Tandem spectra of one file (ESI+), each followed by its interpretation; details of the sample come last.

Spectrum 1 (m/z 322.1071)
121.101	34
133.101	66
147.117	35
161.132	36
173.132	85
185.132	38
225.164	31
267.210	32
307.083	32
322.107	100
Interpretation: Unknown. Elutes at 9.5 min.

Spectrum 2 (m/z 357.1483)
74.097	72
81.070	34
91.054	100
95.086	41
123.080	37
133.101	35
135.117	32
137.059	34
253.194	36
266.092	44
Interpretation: Small ions: 135.117 C10H15+, 123.080 C8H11O+, 95.086 C7H11+, 91.054 C7H7+, 81.070 C6H9+. Often a marker: 91.054 (benzyl or tropylium); isomers are possible. Elutes at 9.8 min.

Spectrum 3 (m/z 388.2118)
57.070	27	C4H9+
69.070	30	C5H9+
74.097	73	C4H12N+
81.070	35	C6H9+
95.086	29	C7H11+
107.086	23	C8H11+
133.102	30
147.117	23	C11H15+
184.889	23
329.175	100	C20H25O4+
Interpretation: Tentative composition C22H30NO5+. Elutes at 10.1 min.

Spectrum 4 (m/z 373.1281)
74.097	16
90.977	29
95.086	8	C7H11+
135.044	10	C8H7O2+
216.981	23
315.085	10
343.081	100	C18H15O7+
344.085	20
358.104	19	C19H18O7+•
373.128	85	precursor
Interpretation: C20H21O7+; most likely C20H20O7 as [M+H]+. No structure assigned. Class: Flavonoids. Elutes at 10.1 min.
Structure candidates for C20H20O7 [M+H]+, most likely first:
Tangeritin, COc1ccc(-c2cc(=O)c3c(OC)c(OC)c(OC)c(OC)c3o2)cc1 (7%)
Auranetin, COc1ccc(-c2oc3c(OC)c(OC)c(OC)cc3c(=O)c2OC)cc1 (5%)
5,4'-Dihydroxy-3,7,3'-trimethoxy-6,8-dimethylflavone, COc1cc(-c2oc3c(C)c(OC)c(C)c(O)c3c(=O)c2OC)ccc1O (3%)
something else (85%)

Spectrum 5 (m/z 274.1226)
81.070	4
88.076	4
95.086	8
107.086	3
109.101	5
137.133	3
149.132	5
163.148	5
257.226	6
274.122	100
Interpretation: Small ions: 137.133 C10H17+, 109.101 C8H13+, 107.086 C8H11+, 95.086 C7H11+, 88.076 C4H10NO+, 81.070 C6H9+. Elutes at 10.0 min.

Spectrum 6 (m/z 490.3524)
69.070	46	C5H9+
74.097	66	C4H12N+
81.070	19	C6H9+
95.086	24	C7H11+
107.086	21	C8H11+
109.101	29	C8H13+
131.070	100	C6H11O3+
133.101	35
135.117	24	C10H15+
173.132	26	C13H17+
Interpretation: Tentative composition C29H48NO5+. Elutes at 9.5 min.

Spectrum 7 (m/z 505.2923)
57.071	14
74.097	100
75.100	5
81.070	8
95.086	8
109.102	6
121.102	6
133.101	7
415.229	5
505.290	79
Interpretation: Tentative composition C30H42NaO5+. This ion alone may not settle the call. Much of the strong signal is not assigned to this ion. Elutes at 9.9 min.

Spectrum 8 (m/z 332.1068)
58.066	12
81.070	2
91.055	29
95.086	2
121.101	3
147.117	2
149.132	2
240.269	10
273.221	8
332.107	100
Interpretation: Small ions: 95.086 C7H11+, 91.055 C7H7+, 81.070 C6H9+. Often a marker: 91.055 (benzyl or tropylium); isomers are possible. Elutes at 10.1 min.

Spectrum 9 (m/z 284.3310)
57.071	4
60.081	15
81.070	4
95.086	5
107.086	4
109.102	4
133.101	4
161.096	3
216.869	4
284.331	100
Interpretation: Tentative composition C19H42N+. Elutes at 9.8 min.

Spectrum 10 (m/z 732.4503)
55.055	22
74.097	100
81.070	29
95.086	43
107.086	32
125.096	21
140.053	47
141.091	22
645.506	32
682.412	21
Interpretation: Small ions: 141.091 C8H13O2+, 125.096 C8H13O+, 107.086 C8H11+, 95.086 C7H11+. Elutes at 10.2 min.

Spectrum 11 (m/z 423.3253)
69.070	39	C5H9+
81.070	52	C6H9+
95.086	53	C7H11+
107.086	47	C8H11+
109.101	59	C8H13+
121.101	43
133.101	79
135.117	46	C10H15+
407.912	45
409.909	100
Interpretation: Tentative composition C29H43O2+. This spectrum alone may not be enough to confirm it. Elutes at 9.5 min.

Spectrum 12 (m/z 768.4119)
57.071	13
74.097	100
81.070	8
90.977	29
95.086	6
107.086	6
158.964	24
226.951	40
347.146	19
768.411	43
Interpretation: Small ions: 107.086 C8H11+, 95.086 C7H11+, 81.070 C6H9+, 74.097 C4H12N+. Elutes at 10.3 min.

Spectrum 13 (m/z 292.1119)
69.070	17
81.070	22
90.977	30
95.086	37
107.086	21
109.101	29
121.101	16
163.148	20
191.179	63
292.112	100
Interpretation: Small ions: 109.101 C8H13+, 107.086 C8H11+, 95.086 C7H11+, 81.070 C6H9+. Elutes at 10.0 min.

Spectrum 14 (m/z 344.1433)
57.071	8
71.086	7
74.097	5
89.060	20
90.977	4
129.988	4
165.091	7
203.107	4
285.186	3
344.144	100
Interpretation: Small ions: 89.060 C4H9O2+, 71.086 C5H11+. Often a marker: 89.060 (polyethylene glycol unit); isomers are possible. Elutes at 10.3 min.

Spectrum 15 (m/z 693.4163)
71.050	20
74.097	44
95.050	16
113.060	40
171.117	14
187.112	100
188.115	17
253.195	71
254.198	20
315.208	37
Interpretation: Small ions: 171.117 C13H15+, 113.060 C6H9O2+, 95.050 C6H7O+. Elutes at 9.6 min.

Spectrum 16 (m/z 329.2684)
58.066	41
91.055	100	C7H7+
240.268	44
Interpretation: Tentatively the lipid MG 16:1 (C19H36O4, [M+H]+). This ion alone may not settle the call. Elutes at 9.6 min.

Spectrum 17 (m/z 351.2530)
57.071	54	C4H9+
67.055	60	C5H7+
69.071	25	C5H9+
81.070	100	C6H9+
83.086	25	C6H11+
95.086	93	C7H11+
109.101	65	C8H13+
121.101	29
123.117	41	C9H15+
335.295	25
Interpretation: Tentatively the lipid MG 18:3;O (C21H36O5, [M+H-H2O]+). Elutes at 10.0 min.

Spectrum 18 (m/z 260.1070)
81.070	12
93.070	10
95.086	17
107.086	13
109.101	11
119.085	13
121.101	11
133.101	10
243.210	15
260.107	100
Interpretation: Small ions: 119.085 C9H11+, 109.101 C8H13+, 107.086 C8H11+, 95.086 C7H11+, 93.070 C7H9+, 81.070 C6H9+. Elutes at 9.8 min.

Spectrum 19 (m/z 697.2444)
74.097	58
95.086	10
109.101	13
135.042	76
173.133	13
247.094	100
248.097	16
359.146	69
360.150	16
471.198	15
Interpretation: Small ions: 173.133 C13H17+, 109.101 C8H13+, 95.086 C7H11+. Elutes at 9.6 min.

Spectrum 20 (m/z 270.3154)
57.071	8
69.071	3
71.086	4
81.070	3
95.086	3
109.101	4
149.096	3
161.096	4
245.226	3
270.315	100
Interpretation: Tentative composition C18H40N+. Elutes at 9.6 min.

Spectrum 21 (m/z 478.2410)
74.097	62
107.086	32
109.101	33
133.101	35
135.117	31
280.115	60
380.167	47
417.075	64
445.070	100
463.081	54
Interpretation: Small ions: 135.117 C10H15+, 109.101 C8H13+, 107.086 C8H11+, 74.097 C4H12N+. Elutes at 9.5 min.

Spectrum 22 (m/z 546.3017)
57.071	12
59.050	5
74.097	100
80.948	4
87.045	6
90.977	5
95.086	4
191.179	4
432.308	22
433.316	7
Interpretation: Small ions: 87.045 C4H7O2+, 74.097 C4H12N+. Elutes at 10.3 min.

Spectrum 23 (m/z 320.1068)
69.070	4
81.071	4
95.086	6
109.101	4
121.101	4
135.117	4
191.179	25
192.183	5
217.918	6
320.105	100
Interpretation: Small ions: 135.117 C10H15+, 109.101 C8H13+, 95.086 C7H11+, 69.070 C5H9+. Elutes at 9.9 min.

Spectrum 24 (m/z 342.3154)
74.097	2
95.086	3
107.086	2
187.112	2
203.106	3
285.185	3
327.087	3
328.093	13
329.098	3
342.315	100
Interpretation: Small ions: 107.086 C8H11+, 95.086 C7H11+, 74.097 C4H12N+. Elutes at 9.7 min.

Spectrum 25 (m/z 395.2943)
74.097	100
81.070	83	C6H9+
95.086	96	C7H11+
107.086	61	C8H11+
109.101	74	C8H13+
121.101	74
133.101	73
147.117	72	C11H15+
159.117	54	C12H15+
395.293	75	precursor
Interpretation: Composition C27H39O2+; not identified further. Elutes at 9.5 min.

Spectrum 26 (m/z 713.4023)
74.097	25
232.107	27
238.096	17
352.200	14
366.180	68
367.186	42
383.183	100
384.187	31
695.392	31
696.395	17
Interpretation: Unassigned. Elutes at 10.1 min.

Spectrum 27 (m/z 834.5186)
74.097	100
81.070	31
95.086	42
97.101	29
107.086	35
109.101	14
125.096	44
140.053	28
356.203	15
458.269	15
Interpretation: Small ions: 125.096 C8H13O+, 109.101 C8H13+, 107.086 C8H11+, 97.101 C7H13+, 95.086 C7H11+, 81.070 C6H9+. Elutes at 10.1 min.

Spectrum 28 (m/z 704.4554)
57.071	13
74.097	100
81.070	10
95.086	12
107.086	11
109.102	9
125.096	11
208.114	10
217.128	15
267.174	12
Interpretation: Small ions: 125.096 C8H13O+, 107.086 C8H11+, 95.086 C7H11+. Elutes at 10.1 min.

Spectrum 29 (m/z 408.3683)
57.071	6	C4H9+
71.086	5	C5H11+
73.029	4	C3H5O2+
89.060	100
90.064	5
107.071	7	C4H11O3+
133.086	38
151.097	6	C6H15O4+
177.112	6
195.123	43	C8H19O5+
Interpretation: [M+NH4]+ of C22H46O5; a weak lead is 2-[2-[2-(2-tetradecoxyethoxy)ethoxy]ethoxy]ethanol, CCCCCCCCCCCCCCOCCOCCOCCOCCO or something close to it. Class: Organooxygen compounds. Elutes at 10.1 min.
Structure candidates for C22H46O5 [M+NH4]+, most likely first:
2-[2-[2-(2-tetradecoxyethoxy)ethoxy]ethoxy]ethanol, CCCCCCCCCCCCCCOCCOCCOCCOCCO (64%)
something else (36%)

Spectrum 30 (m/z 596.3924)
74.097	63	C4H12N+
81.070	17	C6H9+
95.086	19	C7H11+
109.101	20	C8H13+
121.101	18
133.101	100
135.117	19	C10H15+
150.127	31	C10H16N+
192.138	80	C12H18NO+
201.164	30	C15H21+
Interpretation: Tentative composition C34H55NNaO6+. This ion alone may not settle the call. Elutes at 9.7 min.

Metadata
Source given for the study: environmental samples
Mass spectrometer: Q Exactive HF
Preparation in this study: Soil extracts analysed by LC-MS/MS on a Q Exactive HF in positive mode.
Setting: forest
Method: positive mode LC-MS/MS, Q Exactive HF
Material: forest soil
Title: Tuebingen Forest Soil Meta-Metabolome
